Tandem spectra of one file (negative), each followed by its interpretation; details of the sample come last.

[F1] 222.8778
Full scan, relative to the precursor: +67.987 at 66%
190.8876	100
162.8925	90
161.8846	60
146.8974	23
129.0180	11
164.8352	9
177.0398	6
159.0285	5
Reads as inorganic or metal-containing ion. Estimated probability 0.80. tR 35.2 min. Energy setting: 21.5.

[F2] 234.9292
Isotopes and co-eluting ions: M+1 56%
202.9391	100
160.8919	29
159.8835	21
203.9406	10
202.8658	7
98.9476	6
Reads as inorganic or metal-containing ion. Estimated probability 0.80. tR 35.2 min. Energy setting: 21.5.

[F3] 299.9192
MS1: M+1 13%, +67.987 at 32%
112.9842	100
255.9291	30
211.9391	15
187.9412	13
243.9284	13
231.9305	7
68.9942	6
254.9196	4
Reads as inorganic or metal-containing ion. Estimated probability 0.80. tR 35.2 min. Energy setting: 21.5.

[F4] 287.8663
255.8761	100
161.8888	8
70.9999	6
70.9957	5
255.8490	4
Reads as inorganic or metal-containing ion. A better scan would help confirm this. Estimated probability 0.78. tR 35.2 min. Energy setting: 21.5.

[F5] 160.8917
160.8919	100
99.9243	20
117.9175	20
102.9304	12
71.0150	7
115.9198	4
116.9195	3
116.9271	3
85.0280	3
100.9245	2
Reads as inorganic or metal-containing ion. Estimated probability 0.80. The spectrum may be mixed. tR 35.2 min. Energy setting: 21.5.

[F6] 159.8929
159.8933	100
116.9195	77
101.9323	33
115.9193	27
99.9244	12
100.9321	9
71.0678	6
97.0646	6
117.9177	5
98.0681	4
Reads as inorganic or metal-containing ion. Estimated probability 0.80. The spectrum may be mixed. tR 35.2 min. Energy setting: 21.5.

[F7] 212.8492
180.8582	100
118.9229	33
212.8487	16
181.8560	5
Reads as inorganic or metal-containing ion. Estimated probability 0.80. The spectrum may be mixed. tR 35.3 min. Energy setting: 21.5.

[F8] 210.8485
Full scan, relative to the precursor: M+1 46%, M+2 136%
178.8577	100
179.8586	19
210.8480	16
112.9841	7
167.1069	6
Reads as inorganic or metal-containing ion. Estimated probability 0.80. tR 35.3 min. Energy setting: 21.5.

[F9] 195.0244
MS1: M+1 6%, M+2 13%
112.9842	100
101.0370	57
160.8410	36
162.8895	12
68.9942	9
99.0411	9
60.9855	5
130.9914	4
Reads as inorganic or metal-containing ion. Estimated probability 0.80. tR 35.3 min. Energy setting: 21.5.

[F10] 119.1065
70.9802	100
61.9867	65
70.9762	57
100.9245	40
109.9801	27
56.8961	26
Reads as inorganic or metal-containing ion. A better scan would help confirm this. Estimated probability 0.78. The spectrum may be mixed. tR 35.3 min. Energy setting: 21.5.

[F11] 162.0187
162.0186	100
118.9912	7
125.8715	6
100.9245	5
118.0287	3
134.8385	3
Reads as inorganic or metal-containing ion. A better scan would help confirm this. Estimated probability 0.78. The spectrum may be mixed. tR 35.3 min. Energy setting: 21.5.

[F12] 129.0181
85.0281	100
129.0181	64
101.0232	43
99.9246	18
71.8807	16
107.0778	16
Reads as inorganic or metal-containing ion. A better scan would help confirm this. Estimated probability 0.78. The spectrum may be mixed. tR 35.3 min. Energy setting: 21.5.

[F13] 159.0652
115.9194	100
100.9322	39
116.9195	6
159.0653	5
Reads as inorganic or metal-containing ion. Estimated probability 0.80. The spectrum may be mixed. tR 35.3 min. Energy setting: 21.5.

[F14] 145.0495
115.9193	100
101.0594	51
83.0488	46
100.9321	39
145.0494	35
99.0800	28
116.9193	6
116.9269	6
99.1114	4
Reads as inorganic or metal-containing ion. A better scan would help confirm this. Estimated probability 0.78. The spectrum may be mixed. tR 35.3 min. Energy setting: 21.5.

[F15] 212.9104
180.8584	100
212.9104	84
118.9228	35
Reads as inorganic or metal-containing ion. Estimated probability 0.80. The spectrum may be mixed. tR 35.3 min. Energy setting: 21.5.

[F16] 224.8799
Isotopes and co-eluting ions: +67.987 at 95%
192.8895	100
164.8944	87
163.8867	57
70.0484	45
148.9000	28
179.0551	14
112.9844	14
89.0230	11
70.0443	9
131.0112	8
Reads as inorganic or metal-containing ion. Estimated probability 0.80. tR 35.4 min. Energy setting: 21.5.

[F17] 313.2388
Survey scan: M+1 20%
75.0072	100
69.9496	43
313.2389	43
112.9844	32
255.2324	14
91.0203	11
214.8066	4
Ion C18H33O4-, likely [M-H]- of C18H34O4; structure open. Some main peaks are unassigned, so the spectrum may be mixed. tR 35.4 min. Energy setting: 21.5.

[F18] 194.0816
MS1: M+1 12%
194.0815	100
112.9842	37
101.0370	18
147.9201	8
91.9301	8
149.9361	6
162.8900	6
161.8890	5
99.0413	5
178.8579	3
Reads as inorganic or metal-containing ion. A better scan would help confirm this. Estimated probability 0.78. tR 35.4 min. Energy setting: 21.5.

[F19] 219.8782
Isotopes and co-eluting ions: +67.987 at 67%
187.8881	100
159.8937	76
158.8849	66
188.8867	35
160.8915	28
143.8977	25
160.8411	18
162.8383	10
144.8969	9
Reads as inorganic or metal-containing ion. Estimated probability 0.80. tR 35.4 min. Energy setting: 21.5.

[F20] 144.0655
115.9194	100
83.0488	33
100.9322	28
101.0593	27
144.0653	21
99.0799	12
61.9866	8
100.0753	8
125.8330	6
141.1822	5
Reads as inorganic or metal-containing ion. Estimated probability 0.80. tR 35.4 min. Energy setting: 21.5.

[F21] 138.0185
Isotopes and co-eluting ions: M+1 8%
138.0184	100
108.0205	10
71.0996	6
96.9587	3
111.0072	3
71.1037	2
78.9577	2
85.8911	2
Reads as inorganic or metal-containing ion. A better scan would help confirm this. Estimated probability 0.78. tR 35.4 min. Energy setting: 21.5.

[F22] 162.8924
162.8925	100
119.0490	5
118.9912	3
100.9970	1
Reads as inorganic or metal-containing ion. A better scan would help confirm this. Estimated probability 0.78. tR 35.4 min. Energy setting: 21.5.

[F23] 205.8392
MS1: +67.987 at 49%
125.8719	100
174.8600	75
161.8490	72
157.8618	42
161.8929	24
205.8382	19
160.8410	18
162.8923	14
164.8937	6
Reads as inorganic or metal-containing ion. Estimated probability 0.80. tR 35.4 min. Energy setting: 21.5.

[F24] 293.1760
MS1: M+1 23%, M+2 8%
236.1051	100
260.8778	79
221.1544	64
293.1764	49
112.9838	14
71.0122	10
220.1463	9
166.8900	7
Ion formula probably C17H25O4-. This spectrum alone may not be enough to confirm it. Estimated probability 0.84. tR 35.4 min. Energy setting: 21.5.
Assigned peaks: 221.1544: C14H21O2-; 236.1051: C13H16O4-•; 293.1764: precursor

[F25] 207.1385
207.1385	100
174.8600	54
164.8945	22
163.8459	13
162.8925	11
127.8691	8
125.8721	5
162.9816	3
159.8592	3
Reads as inorganic or metal-containing ion. Estimated probability 0.80. The spectrum may be mixed. tR 35.5 min. Energy setting: 21.5.

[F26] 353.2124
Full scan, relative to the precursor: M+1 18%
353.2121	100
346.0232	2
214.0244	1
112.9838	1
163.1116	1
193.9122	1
Ion formula probably C23H29O3-. A better scan would help confirm this. tR 35.5 min. Energy setting: 21.5.

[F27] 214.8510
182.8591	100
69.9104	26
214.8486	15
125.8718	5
Reads as inorganic or metal-containing ion. A better scan would help confirm this. Estimated probability 0.78. The spectrum may be mixed. tR 35.5 min. Energy setting: 21.5.

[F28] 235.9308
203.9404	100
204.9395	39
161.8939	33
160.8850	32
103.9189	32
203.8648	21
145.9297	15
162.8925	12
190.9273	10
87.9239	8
Reads as inorganic or metal-containing ion. Estimated probability 0.80. The spectrum may be mixed. tR 35.5 min. Energy setting: 21.5.

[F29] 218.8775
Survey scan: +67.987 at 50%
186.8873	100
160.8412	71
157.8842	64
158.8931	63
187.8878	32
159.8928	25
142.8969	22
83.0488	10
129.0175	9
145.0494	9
Reads as inorganic or metal-containing ion. Estimated probability 0.80. tR 35.5 min. Energy setting: 21.5.

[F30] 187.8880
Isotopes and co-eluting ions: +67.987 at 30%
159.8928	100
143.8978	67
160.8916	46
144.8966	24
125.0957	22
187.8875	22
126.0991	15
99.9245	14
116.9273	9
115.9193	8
Reads as inorganic or metal-containing ion. Estimated probability 0.80. tR 35.5 min. Energy setting: 21.5.

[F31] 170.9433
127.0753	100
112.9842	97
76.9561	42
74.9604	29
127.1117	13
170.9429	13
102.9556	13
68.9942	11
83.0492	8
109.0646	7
Reads as inorganic or metal-containing ion. Estimated probability 0.80. The spectrum may be mixed. tR 35.5 min. Energy setting: 21.5.

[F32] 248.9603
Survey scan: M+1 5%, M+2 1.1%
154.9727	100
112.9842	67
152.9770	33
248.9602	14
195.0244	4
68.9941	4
Reads as inorganic or metal-containing ion. Estimated probability 0.80. tR 35.5 min. Energy setting: 21.5.

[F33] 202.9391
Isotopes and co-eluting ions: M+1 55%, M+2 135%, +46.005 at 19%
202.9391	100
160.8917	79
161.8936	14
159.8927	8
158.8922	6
Reads as inorganic or metal-containing ion. Estimated probability 0.80. tR 35.5 min. Energy setting: 21.5.

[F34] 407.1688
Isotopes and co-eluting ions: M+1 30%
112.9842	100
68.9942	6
Ion formula C19H26F3O6-; adduct and structure open. Another ion of the same compound would help confirm this. tR 35.5 min. Energy setting: 21.5.

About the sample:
Organism or sample type: Solanum lycopersicum
MS platform: Thermo Q Exactive Plus Orbitrap
This injection: treatment: control (no waterlogging); strain: Moneymaker; material: roots; extract: isopropanol/chloroform/methanol lipid extraction; method: C30 reversed phase, negative mode; chromatography: Reversed phase; Thermo Accucore C30 (150 x 2.1mm,2.6um)
Data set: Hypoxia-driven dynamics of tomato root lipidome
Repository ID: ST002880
